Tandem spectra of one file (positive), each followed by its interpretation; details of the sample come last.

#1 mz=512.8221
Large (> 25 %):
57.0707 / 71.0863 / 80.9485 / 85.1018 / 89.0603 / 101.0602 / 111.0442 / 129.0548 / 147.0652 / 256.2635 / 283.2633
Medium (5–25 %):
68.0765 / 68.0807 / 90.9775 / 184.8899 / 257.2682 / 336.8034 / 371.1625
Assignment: By mass alone: 101.0602 C5H9O2+, 89.0603 C4H9O2+, 85.1018 C6H13+, 71.0863 C5H11+, 57.0707 C4H9+. Eluted at 6.6 min.

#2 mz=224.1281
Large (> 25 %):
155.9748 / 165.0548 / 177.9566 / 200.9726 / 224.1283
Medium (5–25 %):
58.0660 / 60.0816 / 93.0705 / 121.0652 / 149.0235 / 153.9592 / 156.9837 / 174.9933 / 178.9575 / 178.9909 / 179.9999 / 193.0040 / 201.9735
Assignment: Tentative composition C12H18NO3+. Some main peaks are unassigned, so the spectrum may be mixed. Eluted at 6.2 min.

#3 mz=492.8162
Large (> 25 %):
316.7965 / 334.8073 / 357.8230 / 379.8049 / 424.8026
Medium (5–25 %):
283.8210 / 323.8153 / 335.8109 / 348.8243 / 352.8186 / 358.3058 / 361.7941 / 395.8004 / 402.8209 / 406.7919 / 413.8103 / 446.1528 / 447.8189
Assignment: Likely inorganic or metal-containing ion. Eluted at 6.2 min.

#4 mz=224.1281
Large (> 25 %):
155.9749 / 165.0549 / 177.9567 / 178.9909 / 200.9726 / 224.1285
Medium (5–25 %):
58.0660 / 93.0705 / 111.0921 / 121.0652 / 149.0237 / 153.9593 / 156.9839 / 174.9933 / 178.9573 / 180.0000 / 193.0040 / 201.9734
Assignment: Tentative composition C12H18NO3+. Some main peaks are unassigned, so the spectrum may be mixed. Eluted at 6.6 min.

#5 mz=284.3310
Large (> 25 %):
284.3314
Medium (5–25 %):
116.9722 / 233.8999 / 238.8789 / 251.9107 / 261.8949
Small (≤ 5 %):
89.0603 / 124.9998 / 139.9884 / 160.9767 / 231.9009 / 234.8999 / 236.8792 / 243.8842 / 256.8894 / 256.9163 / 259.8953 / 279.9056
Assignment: Likely inorganic or metal-containing ion. Eluted at 6.2 min.

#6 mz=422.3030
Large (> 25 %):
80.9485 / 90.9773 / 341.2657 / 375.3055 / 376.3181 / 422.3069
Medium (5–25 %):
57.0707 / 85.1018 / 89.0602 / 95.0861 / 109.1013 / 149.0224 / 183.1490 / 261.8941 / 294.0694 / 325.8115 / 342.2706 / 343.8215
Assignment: Ion formula C23H45KNO3+; adduct and structure open. Another ion of the same compound would help confirm this. Eluted at 6.6 min.

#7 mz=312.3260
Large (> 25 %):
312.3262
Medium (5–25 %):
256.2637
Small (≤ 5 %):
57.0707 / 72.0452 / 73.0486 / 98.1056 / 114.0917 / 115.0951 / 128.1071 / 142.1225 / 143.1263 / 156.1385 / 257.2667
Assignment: Tentatively N-ethyloctadecanamide, CCCCCCCCCCCCCCCCCC(=O)NCC or a related isomer (C20H41NO, [M+H]+). Eluted at 6.7 min.
Fragment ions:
- m/z 57.0707 C4H9+
- m/z 72.0452 C3H6NO+
- m/z 114.0917 C6H12NO+
- m/z 128.1071 C7H14NO+
- m/z 142.1225 C8H16NO+
- m/z 156.1385 C9H18NO+
- m/z 256.2637 C16H34NO+ (C4H8 lost)
- m/z 312.3262 precursor

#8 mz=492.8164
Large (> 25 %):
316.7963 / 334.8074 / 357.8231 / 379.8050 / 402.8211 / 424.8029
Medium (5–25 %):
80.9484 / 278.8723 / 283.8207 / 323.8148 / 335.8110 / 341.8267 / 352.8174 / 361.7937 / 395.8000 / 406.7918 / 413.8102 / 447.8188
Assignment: Likely inorganic or metal-containing ion. Eluted at 6.6 min.

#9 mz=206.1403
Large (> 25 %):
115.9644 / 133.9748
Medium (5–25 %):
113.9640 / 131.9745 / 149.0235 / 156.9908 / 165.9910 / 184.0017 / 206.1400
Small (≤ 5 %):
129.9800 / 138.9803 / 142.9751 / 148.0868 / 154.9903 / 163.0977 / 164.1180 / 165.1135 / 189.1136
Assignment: Tentative composition C10H16N5+. The call may need more than this one scan. Some main peaks are unassigned, so the spectrum may be mixed. Eluted at 6.5 min.

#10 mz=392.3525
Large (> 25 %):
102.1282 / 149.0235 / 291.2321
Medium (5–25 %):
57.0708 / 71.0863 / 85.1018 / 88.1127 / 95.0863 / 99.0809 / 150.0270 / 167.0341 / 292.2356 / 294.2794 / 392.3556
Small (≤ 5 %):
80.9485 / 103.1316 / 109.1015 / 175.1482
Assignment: By mass alone: 102.1282 C6H16N+, 99.0809 C6H11O+, 95.0863 C7H11+, 88.1127 C5H14N+, 85.1018 C6H13+, 71.0863 C5H11+, 57.0708 C4H9+. Eluted at 6.4 min.

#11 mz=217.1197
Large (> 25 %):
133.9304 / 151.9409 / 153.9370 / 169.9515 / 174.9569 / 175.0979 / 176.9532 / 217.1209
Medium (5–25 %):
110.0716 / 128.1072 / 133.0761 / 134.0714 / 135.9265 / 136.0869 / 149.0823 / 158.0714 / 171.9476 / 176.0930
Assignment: Tentative composition C10H13N6+. The call may need more than this one scan. Eluted at 6.6 min.

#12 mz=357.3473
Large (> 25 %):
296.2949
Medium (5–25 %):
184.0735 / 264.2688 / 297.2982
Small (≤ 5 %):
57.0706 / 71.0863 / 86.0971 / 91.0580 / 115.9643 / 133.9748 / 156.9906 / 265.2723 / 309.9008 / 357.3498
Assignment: Tentative composition C21H45N2O2+. Eluted at 6.6 min.
Possible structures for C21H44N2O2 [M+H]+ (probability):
- 3-(hexadecanoylamino)-N,N-dimethylpropan-1-amine oxide, CCCCCCCCCCCCCCCC(=O)NCCC[N+](C)(C)[O-] (0.43)
- none of these (0.57)
Fragment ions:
- m/z 264.2688 C18H34N+ (C3H11NO2 lost)
- m/z 296.2949 C19H38NO+ (C2H7NO lost)
- m/z 357.3498 precursor

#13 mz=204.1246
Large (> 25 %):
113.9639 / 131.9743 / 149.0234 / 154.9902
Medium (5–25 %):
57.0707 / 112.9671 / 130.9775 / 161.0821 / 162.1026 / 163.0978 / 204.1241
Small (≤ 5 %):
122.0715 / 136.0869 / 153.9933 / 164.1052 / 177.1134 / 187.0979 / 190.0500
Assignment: Tentative composition C10H14N5+. The call may need more than this one scan. Some main peaks are unassigned, so the spectrum may be mixed. Eluted at 6.3 min.

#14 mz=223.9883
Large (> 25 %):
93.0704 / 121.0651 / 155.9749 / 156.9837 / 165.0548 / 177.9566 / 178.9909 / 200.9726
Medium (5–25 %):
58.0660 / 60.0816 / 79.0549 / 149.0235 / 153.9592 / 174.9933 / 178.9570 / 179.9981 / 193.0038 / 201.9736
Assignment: Likely inorganic or metal-containing ion. This scan alone may not settle the call. Eluted at 6.2 min.

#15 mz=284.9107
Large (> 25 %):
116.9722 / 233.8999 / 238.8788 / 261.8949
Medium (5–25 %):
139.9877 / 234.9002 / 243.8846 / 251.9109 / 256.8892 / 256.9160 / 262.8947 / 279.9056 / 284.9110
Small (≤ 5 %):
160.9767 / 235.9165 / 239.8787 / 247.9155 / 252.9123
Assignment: Likely inorganic or metal-containing ion. Eluted at 6.3 min.

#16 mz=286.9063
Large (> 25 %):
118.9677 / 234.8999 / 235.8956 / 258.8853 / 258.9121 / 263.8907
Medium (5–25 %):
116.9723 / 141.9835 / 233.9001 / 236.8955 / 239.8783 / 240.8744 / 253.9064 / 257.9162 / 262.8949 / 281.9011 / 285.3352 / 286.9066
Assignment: Likely inorganic or metal-containing ion. Eluted at 6.5 min.

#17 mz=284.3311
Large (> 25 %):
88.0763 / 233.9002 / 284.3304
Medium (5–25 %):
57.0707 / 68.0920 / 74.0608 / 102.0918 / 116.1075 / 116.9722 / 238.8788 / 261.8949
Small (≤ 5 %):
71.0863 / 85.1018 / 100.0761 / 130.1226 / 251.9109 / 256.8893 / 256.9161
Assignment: Likely inorganic or metal-containing ion. This scan alone may not settle the call. Eluted at 6.5 min.

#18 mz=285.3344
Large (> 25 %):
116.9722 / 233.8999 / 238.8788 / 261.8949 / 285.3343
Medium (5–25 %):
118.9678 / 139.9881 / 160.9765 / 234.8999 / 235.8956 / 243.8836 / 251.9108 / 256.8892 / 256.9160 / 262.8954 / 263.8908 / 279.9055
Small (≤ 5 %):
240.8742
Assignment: Likely inorganic or metal-containing ion. Eluted at 6.2 min.

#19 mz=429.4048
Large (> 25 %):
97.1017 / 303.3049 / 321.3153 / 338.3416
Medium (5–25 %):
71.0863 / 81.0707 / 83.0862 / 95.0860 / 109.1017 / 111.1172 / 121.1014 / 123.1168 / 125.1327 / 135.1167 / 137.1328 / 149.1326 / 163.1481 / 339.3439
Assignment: Tentative composition C25H53N2O3+. This scan alone may not settle the call. Eluted at 6.1 min.
Fragment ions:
- m/z 71.0863 C5H11+
- m/z 81.0707 C6H9+
- m/z 83.0862 C6H11+
- m/z 95.0860 C7H11+
- m/z 97.1017 C7H13+
- m/z 109.1017 C8H13+
- m/z 111.1172 C8H15+
- m/z 121.1014 C9H13+
- m/z 123.1168 C9H15+
- m/z 125.1327 C9H17+
- m/z 135.1167 C10H15+
- m/z 137.1328 C10H17+
- m/z 149.1326 C11H17+
- m/z 163.1481 C12H19+
- m/z 303.3049 C22H39+
- m/z 321.3153 C22H41O+
- m/z 338.3416 C22H44NO+ (C3H9NO2 lost)

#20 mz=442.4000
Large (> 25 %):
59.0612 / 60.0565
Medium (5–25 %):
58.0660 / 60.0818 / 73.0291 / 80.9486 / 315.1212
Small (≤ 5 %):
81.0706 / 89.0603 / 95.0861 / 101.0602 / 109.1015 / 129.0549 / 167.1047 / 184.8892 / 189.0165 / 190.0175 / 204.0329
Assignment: By mass alone: 73.0291 C3H5O2+, 60.0818 C3H10N+, 59.0612 C2H7N2+, 58.0660 C3H8N+. Ranked ion formulas (unconfirmed): C25H52N3O3+ 0.30. Eluted at 6.2 min.

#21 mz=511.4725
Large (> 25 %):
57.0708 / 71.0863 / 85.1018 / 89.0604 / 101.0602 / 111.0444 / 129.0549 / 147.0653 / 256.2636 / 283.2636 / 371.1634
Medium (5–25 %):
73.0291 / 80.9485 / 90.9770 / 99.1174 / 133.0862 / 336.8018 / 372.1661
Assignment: Ion formula C32H63O4+; adduct and structure open. This scan alone may not settle the call. Eluted at 6.3 min.
Fragment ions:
- m/z 57.0708 C4H9+
- m/z 71.0863 C5H11+
- m/z 73.0291 C3H5O2+
- m/z 85.1018 C6H13+
- m/z 99.1174 C7H15+
- m/z 101.0602 C5H9O2+
- m/z 111.0444 C6H7O2+
- m/z 129.0549 C6H9O3+
- m/z 147.0653 C6H11O4+
- m/z 283.2636 C18H35O2+

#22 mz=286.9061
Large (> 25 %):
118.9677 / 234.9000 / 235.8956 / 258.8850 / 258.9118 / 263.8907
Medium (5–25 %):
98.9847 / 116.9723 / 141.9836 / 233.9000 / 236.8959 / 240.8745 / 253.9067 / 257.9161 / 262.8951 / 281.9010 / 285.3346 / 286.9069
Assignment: Likely inorganic or metal-containing ion. Eluted at 6.1 min.

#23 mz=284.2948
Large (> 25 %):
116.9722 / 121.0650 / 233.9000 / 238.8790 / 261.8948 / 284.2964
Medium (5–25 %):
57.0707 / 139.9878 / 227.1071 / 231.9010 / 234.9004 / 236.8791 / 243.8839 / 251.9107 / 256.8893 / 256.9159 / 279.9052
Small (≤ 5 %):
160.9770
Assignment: Likely inorganic or metal-containing ion. Eluted at 6.3 min.

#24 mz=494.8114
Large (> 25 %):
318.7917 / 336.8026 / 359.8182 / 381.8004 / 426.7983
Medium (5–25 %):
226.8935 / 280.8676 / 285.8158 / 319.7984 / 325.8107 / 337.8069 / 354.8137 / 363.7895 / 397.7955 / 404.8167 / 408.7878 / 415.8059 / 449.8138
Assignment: Likely inorganic or metal-containing ion. Eluted at 6.2 min.

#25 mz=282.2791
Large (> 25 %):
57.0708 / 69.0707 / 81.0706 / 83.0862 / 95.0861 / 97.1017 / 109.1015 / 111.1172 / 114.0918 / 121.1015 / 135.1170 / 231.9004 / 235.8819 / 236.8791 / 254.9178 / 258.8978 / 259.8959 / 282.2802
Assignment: Ion formula C18H36NO+; adduct and structure open. Eluted at 6.1 min.
Fragment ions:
- m/z 57.0708 C4H9+
- m/z 69.0707 C5H9+
- m/z 81.0706 C6H9+
- m/z 83.0862 C6H11+
- m/z 95.0861 C7H11+
- m/z 97.1017 C7H13+
- m/z 109.1015 C8H13+
- m/z 111.1172 C8H15+
- m/z 114.0918 C6H12NO+
- m/z 121.1015 C9H13+
- m/z 135.1170 C10H15+
- m/z 282.2802 precursor

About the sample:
Sample origin: Mus musculus
Acquired on: Q Exactive Plus
Study design: Neuro-2a cells were exposed to the neonicotinoids imidacloprid and acetamiprid at two doses, alongside untreated controls. Non-targeted lipidomics and metabolomics were used to assess changes in cellular profiles.
This injection: material: cells; strain: Neuro-2a; treatment: acetamiprid
Title: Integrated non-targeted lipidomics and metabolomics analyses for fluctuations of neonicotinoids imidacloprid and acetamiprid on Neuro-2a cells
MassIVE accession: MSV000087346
